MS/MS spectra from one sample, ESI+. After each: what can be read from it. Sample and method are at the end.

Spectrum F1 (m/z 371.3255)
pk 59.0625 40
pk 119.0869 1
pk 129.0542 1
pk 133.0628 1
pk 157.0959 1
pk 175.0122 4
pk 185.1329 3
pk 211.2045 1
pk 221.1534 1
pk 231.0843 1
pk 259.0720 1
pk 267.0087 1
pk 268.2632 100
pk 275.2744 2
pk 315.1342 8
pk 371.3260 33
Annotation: Tentative composition C21H43N2O3+. (p = 0.70). RT = 59 s.
Peaks: m/z 268.2632 C17H34NO+ | m/z 371.3260 C21H43N2O3+ precursor

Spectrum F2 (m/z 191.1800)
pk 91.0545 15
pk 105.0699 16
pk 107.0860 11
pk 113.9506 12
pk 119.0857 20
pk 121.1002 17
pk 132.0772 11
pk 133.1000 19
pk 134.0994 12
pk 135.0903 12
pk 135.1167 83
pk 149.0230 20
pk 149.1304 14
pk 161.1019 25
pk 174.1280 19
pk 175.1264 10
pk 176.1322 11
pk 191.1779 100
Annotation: The ion is C14H23+. RT = 48 s

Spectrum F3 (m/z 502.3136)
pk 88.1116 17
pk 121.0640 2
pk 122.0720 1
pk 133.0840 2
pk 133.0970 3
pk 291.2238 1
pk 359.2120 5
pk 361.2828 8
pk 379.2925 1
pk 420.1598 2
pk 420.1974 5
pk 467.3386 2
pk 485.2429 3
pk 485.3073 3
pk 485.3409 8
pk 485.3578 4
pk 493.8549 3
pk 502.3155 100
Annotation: Low-mass fragments fit 133.0970 C5H13N2O2+, 88.1116 C5H14N+. RT = 67 s

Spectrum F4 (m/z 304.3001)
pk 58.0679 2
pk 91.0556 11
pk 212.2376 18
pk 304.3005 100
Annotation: The ion is C21H38N+. Likely class: Benzene and substituted derivatives. This scan alone may not settle the call. (p = 0.98). RT = 53 s.
Peaks: m/z 212.2376 C14H30N+ (loss of C7H8) | m/z 304.3005 C21H38N+ precursor

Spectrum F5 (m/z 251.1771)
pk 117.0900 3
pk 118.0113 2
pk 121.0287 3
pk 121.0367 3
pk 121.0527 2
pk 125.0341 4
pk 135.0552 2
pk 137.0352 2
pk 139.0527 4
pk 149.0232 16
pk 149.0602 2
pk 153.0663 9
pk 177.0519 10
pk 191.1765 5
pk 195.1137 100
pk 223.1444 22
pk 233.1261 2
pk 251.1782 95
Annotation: Neutral losses: C2H4 to 223.1444, C4H8 to 195.1137. Candidate ion formulas, none certain: C14H23N2O2+ (score 0.11, explains 60%). RT = 68 s

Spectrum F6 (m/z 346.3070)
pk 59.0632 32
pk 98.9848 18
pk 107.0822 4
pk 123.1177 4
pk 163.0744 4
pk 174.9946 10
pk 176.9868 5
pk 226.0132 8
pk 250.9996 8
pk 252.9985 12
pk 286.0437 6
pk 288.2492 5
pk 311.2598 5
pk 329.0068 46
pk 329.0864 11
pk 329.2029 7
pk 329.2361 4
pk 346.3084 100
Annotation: Low-mass fragments fit 123.1177 C9H15+. RT = 56 s

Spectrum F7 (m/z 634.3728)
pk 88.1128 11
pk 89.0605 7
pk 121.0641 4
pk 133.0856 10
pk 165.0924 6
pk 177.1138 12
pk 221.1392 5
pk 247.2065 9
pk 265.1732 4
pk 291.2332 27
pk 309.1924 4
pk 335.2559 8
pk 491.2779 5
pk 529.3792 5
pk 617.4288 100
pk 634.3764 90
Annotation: Low-mass fragments fit 89.0605 C4H9O2+, 88.1128 C5H14N+. RT = 80 s

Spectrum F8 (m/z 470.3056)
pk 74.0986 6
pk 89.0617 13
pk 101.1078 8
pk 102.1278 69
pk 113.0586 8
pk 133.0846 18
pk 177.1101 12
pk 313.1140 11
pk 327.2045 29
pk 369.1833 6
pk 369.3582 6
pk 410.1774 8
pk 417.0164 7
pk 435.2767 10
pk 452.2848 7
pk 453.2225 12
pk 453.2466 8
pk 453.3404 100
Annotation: Low-mass fragments fit 102.1278 C6H16N+, 101.1078 C5H13N2+. RT = 49 s

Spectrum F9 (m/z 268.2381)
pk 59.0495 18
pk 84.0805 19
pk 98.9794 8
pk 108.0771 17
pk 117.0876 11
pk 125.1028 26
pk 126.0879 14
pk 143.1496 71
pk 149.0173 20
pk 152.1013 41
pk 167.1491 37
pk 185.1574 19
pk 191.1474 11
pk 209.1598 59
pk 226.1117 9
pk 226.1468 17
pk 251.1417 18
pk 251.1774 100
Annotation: Low-mass fragments fit 84.0805 C5H10N+, 59.0495 C3H7O+. Often a marker: 84.0805 (lysine or pipecolate immonium); isomers are possible. RT = 13 s

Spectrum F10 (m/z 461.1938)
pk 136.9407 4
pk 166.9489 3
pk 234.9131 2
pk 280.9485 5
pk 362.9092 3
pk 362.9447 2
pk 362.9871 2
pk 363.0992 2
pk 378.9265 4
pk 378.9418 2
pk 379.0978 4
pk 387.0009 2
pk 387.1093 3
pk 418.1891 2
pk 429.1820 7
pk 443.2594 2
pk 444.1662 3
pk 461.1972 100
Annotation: Neutral losses: NH3 to 444.1662, HNCO to 418.1891. RT = 29 s

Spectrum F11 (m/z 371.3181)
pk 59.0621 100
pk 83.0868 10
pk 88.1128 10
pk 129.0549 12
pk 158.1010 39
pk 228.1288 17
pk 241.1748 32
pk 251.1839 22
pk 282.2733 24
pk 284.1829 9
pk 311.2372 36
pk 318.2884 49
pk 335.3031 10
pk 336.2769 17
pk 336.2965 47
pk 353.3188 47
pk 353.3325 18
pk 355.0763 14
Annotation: Low-mass fragments fit 129.0549 C6H9O3+, 88.1128 C5H14N+. RT = 87 s

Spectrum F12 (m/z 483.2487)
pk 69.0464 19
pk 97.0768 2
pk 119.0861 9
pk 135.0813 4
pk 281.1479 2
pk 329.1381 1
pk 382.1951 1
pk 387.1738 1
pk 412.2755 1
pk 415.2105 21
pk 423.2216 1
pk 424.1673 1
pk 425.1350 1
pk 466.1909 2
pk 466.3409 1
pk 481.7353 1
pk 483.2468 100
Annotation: Low-mass fragments fit 135.0813 C9H11O+, 119.0861 C9H11+, 97.0768 C5H9N2+. RT = 39 s

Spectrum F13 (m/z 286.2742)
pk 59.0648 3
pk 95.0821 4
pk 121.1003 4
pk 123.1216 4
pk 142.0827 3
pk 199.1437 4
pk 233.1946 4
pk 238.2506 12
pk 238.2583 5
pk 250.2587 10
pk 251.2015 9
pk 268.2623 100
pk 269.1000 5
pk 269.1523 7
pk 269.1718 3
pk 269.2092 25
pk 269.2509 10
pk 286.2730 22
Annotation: Neutral losses: H2O to 268.2623. Candidate ion formulas, none certain: C17H36NO2+ (score 0.58, explains 21%). The first would be C17H35NO2 as [M+H]+. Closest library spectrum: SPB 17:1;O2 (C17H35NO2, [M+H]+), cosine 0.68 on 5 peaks; too weak to name it. RT = 84 s

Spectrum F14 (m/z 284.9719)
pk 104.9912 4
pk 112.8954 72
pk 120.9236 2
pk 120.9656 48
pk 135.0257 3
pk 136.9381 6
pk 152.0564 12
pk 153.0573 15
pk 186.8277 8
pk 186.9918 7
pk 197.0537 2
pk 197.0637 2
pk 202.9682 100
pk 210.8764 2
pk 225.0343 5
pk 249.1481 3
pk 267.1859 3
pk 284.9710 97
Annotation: Likely inorganic or metal-containing ion. (p = 0.80). RT = 26 s

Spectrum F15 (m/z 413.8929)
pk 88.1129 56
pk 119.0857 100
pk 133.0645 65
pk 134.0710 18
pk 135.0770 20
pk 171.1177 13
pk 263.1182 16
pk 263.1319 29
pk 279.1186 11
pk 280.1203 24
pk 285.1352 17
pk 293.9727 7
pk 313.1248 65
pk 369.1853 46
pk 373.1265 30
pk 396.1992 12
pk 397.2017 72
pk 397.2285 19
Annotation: Low-mass fragments fit 171.1177 C13H15+, 134.0710 C7H8N3+, 119.0857 C9H11+, 88.1129 C5H14N+. RT = 47 s

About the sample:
Organism: Homo sapiens
Run details: genotype: non-targeting shRNA control; material: HuH-7_Lok liver cell line cells; medium: delipidated serum DMEM; treatment: BSA-oleate; strain: HuH-7_Lok; dose: 200 µM oleate for 24 h
Data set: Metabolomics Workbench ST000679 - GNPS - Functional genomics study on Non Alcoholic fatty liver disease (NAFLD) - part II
